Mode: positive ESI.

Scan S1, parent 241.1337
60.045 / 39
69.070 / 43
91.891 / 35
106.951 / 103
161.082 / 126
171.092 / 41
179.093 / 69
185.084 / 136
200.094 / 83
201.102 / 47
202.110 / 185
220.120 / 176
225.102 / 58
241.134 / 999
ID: Tentative composition C15H17N2O+. This spectrum alone may not be enough to confirm it. Retention time: 8.2 min.
Peak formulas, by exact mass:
- 60.045 = C2H6NO+
- 69.070 = C5H9+
- 171.092 = C11H11N2+ loss of C4H6O
- 185.084 = C12H11NO+•
- 200.094 = C12H12N2O+•
- 201.102 = C12H13N2O+ loss of C3H4
- 202.110 = C12H14N2O+•
- 225.102 = C14H13N2O+ loss of CH4
- 241.134 = C15H17N2O+ precursor

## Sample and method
Source: Homo sapiens
Mass spectrometer: Q Exactive
Preparation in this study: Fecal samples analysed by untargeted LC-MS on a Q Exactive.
Material: feces
Clinical group: inflammatory bowel disease
Project: IBD Stool Samples Metabolomics
